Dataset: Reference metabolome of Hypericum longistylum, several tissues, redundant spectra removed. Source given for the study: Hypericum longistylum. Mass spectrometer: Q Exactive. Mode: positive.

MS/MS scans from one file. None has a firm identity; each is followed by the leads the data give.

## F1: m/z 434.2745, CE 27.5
67.0550;122 [C5H7+],
69.0705;102 [C5H9+],
71.0498;57 [C4H7O+],
81.0704;85 [C6H9+],
85.0289;73 [C4H5O2+],
93.0703;60 [C7H9+],
97.0651;66 [C6H9O+],
105.0702;96 [C8H9+],
107.0857;70 [C8H11+],
109.1014;1000 [C8H13+],
123.0442;125 [C7H7O2+],
127.1118;114 [C8H15O+],
145.1011;72 [C11H13+],
155.1065;396 [C9H15O2+],
201.1636;137 [C15H21+],
219.1741;197 [C15H23O+],
237.1846;683 [C15H25O2+],
303.0498;66
Annotation?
Likely formula C21H36O8 ([M+NH4]+, ion C21H40NO8+). Confidence 0.83.
Chance of each structure for C21H36O8 [M+NH4]+: CC1C(=O)CCC2(O)CCC(C(C)(C)OC3OC(CO)C(O)C(O)C3O)CC12C (0.14); CC1C(=O)CC(O)C2(C)CCC(C(C)(C)OC3OC(CO)C(O)C(O)C3O)CC12 (0.11); C=C1CCC(O)C2C(C)CC(C(C)(C)O)C(OC3OC(CO)C(O)C(O)C3O)C12 (0.05); not listed (0.70)

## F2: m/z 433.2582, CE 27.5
69.0706;318 [C5H9+],
105.0338;178 [C7H5O+],
123.1169;164 [C9H15+],
135.0802;213 [C9H11O+],
161.0600;121 [C10H9O2+],
165.0547;138 [C9H9O3+],
167.0338;368 [C8H7O4+],
189.0183;125,
189.0546;141 [C11H9O3+],
207.0650;548 [C11H11O4+],
223.0964;284 [C12H15O4+],
225.0757;631 [C11H13O5+],
231.0650;334 [C13H11O4+],
249.0763;233 [C13H13O5+],
289.1430;255 [C17H21O4+],
309.1118;1000,
347.1811;211,
365.1716;168
Which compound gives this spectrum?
Likely formula C25H36O6 ([M+H]+, ion C25H37O6+). Confidence 0.82.

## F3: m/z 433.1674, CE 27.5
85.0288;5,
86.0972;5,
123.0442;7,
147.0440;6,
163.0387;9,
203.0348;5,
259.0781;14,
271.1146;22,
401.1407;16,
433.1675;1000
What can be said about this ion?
Precursor loses C6H10O5 to 271.1146. Small ions: 123.0442 C7H7O2+, 86.0972 C5H12N+, 85.0288 C4H5O2+. Often a marker: 86.0972 (leucine or isoleucine immonium); isomers are possible. No confident formula. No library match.

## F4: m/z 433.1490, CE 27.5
65.0393;62 [C5H5+],
67.0550;79 [C5H7+],
79.0548;114 [C6H7+],
81.0705;67 [C6H9+],
85.0290;96 [C4H5O2+],
95.0495;91 [C6H7O+],
105.0703;103 [C8H9+],
107.0493;162 [C7H7O+],
133.0648;86 [C9H9O+],
161.0596;110 [C10H9O2+],
167.0702;213 [C9H11O3+],
171.0655;81 [C8H11O4+],
181.0494;1000 [C9H9O4+],
193.0858;147 [C11H13O3+],
221.0806;300 [C12H13O4+],
249.0756;164 [C13H13O5+],
341.2117;78,
403.1383;796 [C21H23O8+ (loss of CH2O)]
Identity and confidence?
Likely formula C22H24O9 ([M+H]+, ion C22H25O9+). Confidence 0.83.
Chance of each structure for C22H24O9 [M+H]+: C=C(C(=O)c1cc(OC)c(O)c(OC)c1)C(CO)C(=O)c1cc(OC)c(O)c(OC)c1 (0.18); COc1cc(C2OC(=O)C3C(c4cc(OC)c(O)c(OC)c4)OCC23)cc(OC)c1O (in silico) (0.09); not listed (0.73)

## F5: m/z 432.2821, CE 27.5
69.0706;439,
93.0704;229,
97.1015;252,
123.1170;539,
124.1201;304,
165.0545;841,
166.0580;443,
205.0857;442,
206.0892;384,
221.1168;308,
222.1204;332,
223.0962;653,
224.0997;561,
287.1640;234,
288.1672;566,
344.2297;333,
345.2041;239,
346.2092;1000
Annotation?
Small ions: 123.1170 C9H15+, 97.1015 C7H13+, 93.0704 C7H9+, 69.0706 C5H9+. No confident formula. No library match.

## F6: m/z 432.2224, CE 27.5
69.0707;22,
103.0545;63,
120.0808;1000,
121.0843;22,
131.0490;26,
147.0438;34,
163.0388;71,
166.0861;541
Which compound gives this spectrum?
Tentative formulas, best first: C20H34NO9+ (82% of fragment height). If right, neutral C20H30O9, [M+NH4]+. Under C20H34NO9+: fragment formulas: 166.0861 C9H12NO2+, 163.0388 C9H7O3+, 103.0545 C8H7+. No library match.

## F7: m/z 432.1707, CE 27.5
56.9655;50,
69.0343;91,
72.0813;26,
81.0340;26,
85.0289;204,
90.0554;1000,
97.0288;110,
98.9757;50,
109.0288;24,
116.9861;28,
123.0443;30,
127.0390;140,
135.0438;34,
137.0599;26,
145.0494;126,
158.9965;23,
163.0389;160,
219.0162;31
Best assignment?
Tentative formulas, best first: C15H30NO13+ (78% of fragment height). Under C15H30NO13+: main product ions: 163.0389 C9H7O3+, 145.0494 C6H9O4+, 127.0390 C6H7O3+, 97.0288 C5H5O2+, 85.0289 C4H5O2+, 69.0343 C4H5O+. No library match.

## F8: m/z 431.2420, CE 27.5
67.0549;89 [C5H7+],
71.0498;90 [C4H7O+],
93.0702;100 [C7H9+],
95.0495;103 [C6H7O+],
107.0857;140 [C8H11+],
113.0598;209 [C6H9O2+],
135.1167;140 [C10H15+],
197.0802;110 [C10H13O4+],
255.1011;115 [C16H15O3+],
273.1118;321 [C16H17O4+],
291.1216;164,
309.1317;510,
324.1717;98 [C21H24O3+•],
325.1791;156 [C21H25O3+],
343.1896;111 [C21H27O4+ (loss of C4H8O2)],
395.2209;191 [C25H31O4+ (loss of 2 H2O)],
413.2312;265 [C25H33O5+ (loss of H2O)],
431.2420;1000 [C25H35O6+ precursor]
Which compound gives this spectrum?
Ion formula probably C25H35O6+. Confidence 0.89.

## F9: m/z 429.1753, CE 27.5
57.0707;257 [C4H9+],
85.0289;24,
85.0653;46 [C5H9O+],
119.0856;20,
127.0755;36,
141.0544;167 [C7H9O3+],
167.0338;1000 [C8H7O4+],
267.1224;557 [C14H19O5+],
285.0390;22
Best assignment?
Ion formula probably C20H29O10+. Confidence 0.59.

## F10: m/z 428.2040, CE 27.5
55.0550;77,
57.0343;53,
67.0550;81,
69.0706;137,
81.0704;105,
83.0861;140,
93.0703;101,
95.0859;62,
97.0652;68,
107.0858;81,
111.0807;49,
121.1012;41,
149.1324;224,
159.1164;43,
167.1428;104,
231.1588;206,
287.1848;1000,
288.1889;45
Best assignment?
Precursor loses C2H8NO4P to 287.1848. Tentative formulas, best first: C17H35NO9P+ (93% of fragment height); C22H31NNaO6+ (93% of fragment height). Under C17H35NO9P+: main product ions: 287.1848 C15H27O5+, 231.1588 C12H23O4+, 167.1428 C11H19O+, 159.1164 C12H15+, 149.1324 C11H17+, 121.1012 C9H13+, 111.0807 C7H11O+, 107.0858 C8H11+, 97.0652 C6H9O+, 95.0859 C7H11+, 93.0703 C7H9+, 83.0861 C6H11+, 81.0704 C6H9+, 69.0706 C5H9+, 67.0550 C5H7+, 57.0343 C3H5O+, 55.0550 C4H7+. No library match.

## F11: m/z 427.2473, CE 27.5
69.0706;316 [C5H9+],
95.0860;168 [C7H11+],
105.0702;169 [C8H9+],
107.0859;191 [C8H11+],
133.1012;258 [C10H13+],
169.0495;787 [C8H9O4+],
173.0961;495 [C12H13O+],
219.1014;219 [C13H15O3+],
241.0858;255 [C15H13O3+],
247.0962;166 [C14H15O4+],
265.1227;164 [C18H17O2+],
271.1326;261 [C17H19O3+],
283.1332;213 [C18H19O3+],
289.1432;1000 [C17H21O4+],
339.1953;435 [C22H27O3+ (loss of C4H8O2)],
357.2060;225 [C22H29O4+ (loss of C4H6O)],
359.1850;871 [C21H27O5+ (loss of C5H8)],
427.2472;229 [C26H35O5+ precursor]
Which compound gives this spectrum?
Ion formula probably C26H35O5+. Confidence 0.83.
Chance of each structure: CC(=O)OC1CCC2(C)C(CCC3C2CCC2(C)C(c4ccc(=O)oc4)CC4OC432)C1 as [M+H]+ (0.15); Bufotalin, CC(=O)OC1CC2(O)C3CCC4CC(O)CCC4(C)C3CCC2(C)C1c1ccc(=O)oc1 as [M+H-H2O]+ (0.06); CC(=O)C1C(c2ccc(=O)oc2)C2(C)CCC3C(CCC4CC(O)CCC43C)C23OC13 as [M+H]+ (0.05); not listed (0.74)

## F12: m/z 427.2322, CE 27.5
69.0705;424 [C5H9+],
95.0860;243 [C7H11+],
105.0700;315 [C8H9+],
107.0856;292 [C8H11+],
121.1013;268 [C9H13+],
133.1011;403 [C10H13+],
169.0493;653 [C8H9O4+],
173.0958;448 [C12H13O+],
209.0801;318 [C11H13O4+],
219.1010;339 [C13H15O3+],
241.0853;284,
271.1323;337,
283.1328;244,
289.1429;1000,
339.1952;420,
357.2060;296,
359.1840;906,
391.2115;392 [C22H31O6+ (loss of 2 H2O)]
Best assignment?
Ion formula probably C22H35O8+. Confidence 0.57.
Chance of each structure for C22H34O8 [M+H]+: Cinnzeylanine, CC(=O)OC1C(C)CCC2(O)C3(C)CC4(O)OC12C1(O)C3(O)CC(O)(C(C)C)C41C (0.21); not listed (0.79)

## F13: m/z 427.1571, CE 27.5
123.0441;98 [C7H7O2+],
139.0389;152 [C7H7O3+],
150.0773;1000 [C6H8N5+],
163.0388;38,
191.0339;48 [C10H7O4+],
203.0336;31,
229.0492;27,
233.0444;20,
245.0447;21,
247.0599;31,
257.0446;43,
275.0545;75,
287.0546;105,
295.1146;255,
301.0701;24,
409.0913;57
Best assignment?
[M+H]+ of C16H22N6O8; best candidate, uncertain: CC(O)C(NC(=O)N(C)c1ncnc2c1ncn2C1OC(CO)C(O)C1O)C(=O)O. Class: Purine nucleosides. Confidence 0.54.
Chance of each structure for C16H22N6O8 [M+H]+: CC(O)C(NC(=O)N(C)c1ncnc2c1ncn2C1OC(CO)C(O)C1O)C(=O)O (0.54); not listed (0.46)

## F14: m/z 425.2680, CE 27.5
57.0706;731 [C4H9+],
69.0706;197 [C5H9+],
85.0652;127 [C5H9O+],
95.0859;152 [C7H11+],
107.0857;138 [C8H11+],
207.0646;136 [C11H11O4+],
219.1012;309 [C13H15O3+],
225.0750;310,
229.0855;179 [C14H13O3+],
235.0961;155 [C13H15O4+],
237.1116;134 [C13H17O4+],
243.1013;266 [C15H15O3+],
245.1167;182 [C15H17O3+],
261.1118;171 [C15H17O4+],
285.1481;226 [C18H21O3+],
303.1586;1000 [C18H23O4+],
357.2054;570 [C22H29O4+ (loss of C5H8)],
425.2682;567 [C27H37O4+ precursor]
Identity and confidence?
Ion formula probably C27H37O4+. Confidence 0.82.

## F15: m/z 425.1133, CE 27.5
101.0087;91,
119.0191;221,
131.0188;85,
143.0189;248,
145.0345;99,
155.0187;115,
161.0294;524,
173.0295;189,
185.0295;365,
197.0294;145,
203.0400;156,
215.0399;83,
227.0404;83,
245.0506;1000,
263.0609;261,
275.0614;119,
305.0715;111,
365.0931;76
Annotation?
Precursor loses C6H10O5 to 263.0609, C6H12O6 to 245.0506. No confident formula. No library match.

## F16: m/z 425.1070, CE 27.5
69.0340;24,
85.0290;84 [C4H5O2+],
97.0289;33,
121.0287;22,
137.0233;103 [C7H5O3+],
153.0181;1000 [C7H5O4+],
165.0181;28,
177.0181;32,
195.0287;83 [C9H7O5+],
219.0295;34,
231.0281;26,
263.0547;534 [C13H11O6+],
329.0659;46 [C17H13O7+ (loss of C2H8O4)],
339.1953;25,
341.0656;32,
357.2068;38
What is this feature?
Tentatively O=C(c1ccc(O)c(O)c1)c1c(O)cc(O)cc1OC1OC(CO)C(O)C(O)C1O or a related isomer (C19H20O11, [M+H]+). Confidence 0.51.

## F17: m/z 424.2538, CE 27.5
69.0706;157 [C5H9+],
81.0705;199 [C6H9+],
83.0861;59 [C6H11+],
85.0290;223 [C4H5O2+],
93.0705;53 [C7H9+],
95.0860;89 [C7H11+],
101.0237;88 [C4H5O3+],
105.0701;80 [C8H9+],
107.0859;82 [C8H11+],
119.0857;57 [C9H11+],
121.1015;87 [C9H13+],
123.1170;240 [C9H15+],
127.0755;96 [C7H11O2+],
147.1168;325 [C11H15+],
155.1431;65 [C10H19O+],
165.1273;199 [C11H17O+],
183.1379;885 [C11H19O2+],
201.1484;1000 [C11H21O3+]
Which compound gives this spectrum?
Likely formula C19H34O9 ([M+NH4]+, ion C19H38NO9+). Confidence 0.80.

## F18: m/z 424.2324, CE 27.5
67.0549;95 [C5H7+],
69.0342;293 [C4H5O+],
69.0706;370 [C5H9+],
83.0134;112 [C4H3O2+],
105.0702;354 [C8H9+],
107.0858;113 [C8H11+],
119.0858;107 [C9H11+],
145.1010;473 [C11H13+],
147.1166;267 [C11H15+],
153.0909;224 [C9H13O2+],
171.1015;395 [C9H15O3+],
173.0960;1000 [C12H13O+],
175.1116;302 [C12H15O+],
191.1065;493 [C12H15O2+],
193.1220;138 [C12H17O2+],
257.1173;193,
259.1332;138 [C16H19O3+],
303.1220;326
What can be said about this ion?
Ion formula probably C22H34NO7+. Confidence 0.83.

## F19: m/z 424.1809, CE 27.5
85.0290;142 [C4H5O2+],
91.0546;112 [C7H7+],
97.0287;55 [C5H5O2+],
103.0544;124 [C8H7+],
107.0491;59 [C7H7O+],
121.0649;138 [C8H9O+],
131.0491;148 [C9H7O+],
133.0282;264 [C8H5O2+],
137.0595;125 [C8H9O2+],
149.0595;300 [C9H9O2+],
159.0439;115 [C10H7O2+],
163.0387;65 [C9H7O3+],
165.0546;221 [C9H9O3+],
167.0702;417 [C9H11O3+],
177.0544;826 [C10H9O3+],
197.0807;513 [C10H13O4+],
209.0806;1000 [C11H13O4+],
227.0911;455 [C11H15O5+]
Best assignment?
Likely formula C17H26O11 ([M+NH4]+, ion C17H30NO11+). Confidence 0.97.
Chance of each structure for C17H26O11 [M+NH4]+: COc1cc(C(O)C(O)CO)cc(OC)c1OC1OC(CO)C(O)C(O)C1O (0.10); not listed (0.90)

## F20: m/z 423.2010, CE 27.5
67.0550;268 [C5H7+],
93.0704;257 [C7H9+],
95.0860;379 [C7H11+],
105.0702;1000 [C8H9+],
107.0859;449 [C8H11+],
119.0857;353 [C9H11+],
121.1014;864 [C9H13+],
123.0806;269 [C8H11O+],
145.1012;417 [C11H13+],
147.1168;495 [C11H15+],
157.1011;278 [C12H13+],
173.0961;398 [C12H13O+],
175.1118;690 [C12H15O+],
191.1065;460 [C12H15O2+],
237.1117;241 [C13H17O4+],
271.2055;580 [C19H27O+],
315.1948;297 [C20H27O3+],
361.2006;455 [C21H29O5+ (loss of CH2O3)]
What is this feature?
Likely formula C22H30O8 ([M+H]+, ion C22H31O8+). Confidence 0.84.

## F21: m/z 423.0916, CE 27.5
245.0436;58,
249.0394;65 [C12H9O6+],
261.0387;153 [C13H9O6+],
273.0390;1000 [C14H9O6+],
274.0462;229,
285.0393;140 [C15H9O6+],
287.0546;159 [C15H11O6+],
299.0541;105,
303.0495;713 [C15H11O7+],
313.0698;193 [C17H13O6+],
315.0494;60 [C16H11O7+],
327.0497;433 [C17H11O7+ (loss of C2H8O4)],
341.0650;62 [C18H13O7+ (loss of CH6O4)],
357.0600;189 [C18H13O8+ (loss of CH6O3)],
369.0598;121 [C19H13O8+ (loss of 3 H2O)],
387.0710;203 [C19H15O9+ (loss of 2 H2O)],
405.0812;412 [C19H17O10+ (loss of H2O)],
423.0917;988 [C19H19O11+ precursor]
What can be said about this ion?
[M+H]+ of C19H18O11; best candidate, uncertain: Mangiferin, O=c1c2cc(O)c(O)cc2oc2cc(O)c(C3OC(CO)C(O)C(O)C3O)c(O)c12. Confidence 0.53.
Chance of each structure for C19H18O11 [M+H]+: Mangiferin, O=c1c2cc(O)c(O)cc2oc2cc(O)c(C3OC(CO)C(O)C(O)C3O)c(O)c12 (0.53); Isomangiferin, O=c1c2cc(O)c(O)cc2oc2c(C3OC(CO)C(O)C(O)C3O)c(O)cc(O)c12 (0.03); not listed (0.44)

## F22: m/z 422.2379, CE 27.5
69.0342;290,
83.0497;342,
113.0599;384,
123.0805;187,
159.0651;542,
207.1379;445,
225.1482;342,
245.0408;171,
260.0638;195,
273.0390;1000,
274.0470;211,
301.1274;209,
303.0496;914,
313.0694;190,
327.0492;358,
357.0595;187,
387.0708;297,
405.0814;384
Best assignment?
Likely formula C19H32O9 ([M+NH4]+, ion C19H36NO9+). Much of the strong signal is not assigned to this ion.

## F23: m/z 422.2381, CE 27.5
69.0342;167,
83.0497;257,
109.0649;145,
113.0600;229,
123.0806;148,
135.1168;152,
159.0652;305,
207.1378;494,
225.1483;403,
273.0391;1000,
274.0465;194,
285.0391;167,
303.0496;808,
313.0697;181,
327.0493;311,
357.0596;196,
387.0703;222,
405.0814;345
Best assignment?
Likely formula C19H32O9 ([M+NH4]+, ion C19H36NO9+). Much of the strong signal is not assigned to this ion.

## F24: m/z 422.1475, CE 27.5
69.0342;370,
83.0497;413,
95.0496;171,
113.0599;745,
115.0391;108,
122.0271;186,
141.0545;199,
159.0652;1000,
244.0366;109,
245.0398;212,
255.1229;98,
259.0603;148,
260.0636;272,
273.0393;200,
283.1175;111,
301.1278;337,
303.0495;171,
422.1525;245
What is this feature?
Small ions: 141.0545 C7H9O3+, 115.0391 C5H7O3+, 113.0599 C6H9O2+, 95.0496 C6H7O+, 83.0497 C5H7O+, 69.0342 C4H5O+. No confident formula. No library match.

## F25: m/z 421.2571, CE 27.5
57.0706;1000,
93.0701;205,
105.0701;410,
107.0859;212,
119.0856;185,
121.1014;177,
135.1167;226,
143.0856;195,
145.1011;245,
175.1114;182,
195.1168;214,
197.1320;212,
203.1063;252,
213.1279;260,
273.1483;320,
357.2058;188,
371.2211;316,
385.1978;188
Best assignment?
Tentative formulas, best first: C24H37O6+ (92% of fragment height). Under C24H37O6+: main product ions: 371.2211 C23H31O4+, 357.2058 C22H29O4+, 273.1483 C17H21O3+, 213.1279 C15H17O+, 203.1063 C13H15O2+, 197.1320 C15H17+, 195.1168 C15H15+, 175.1114 C12H15O+, 145.1011 C11H13+, 143.0856 C11H11+, 135.1167 C10H15+, 121.1014 C9H13+, 119.0856 C9H11+, 107.0859 C8H11+, 105.0701 C8H9+, 93.0701 C7H9+, 57.0706 C4H9+. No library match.
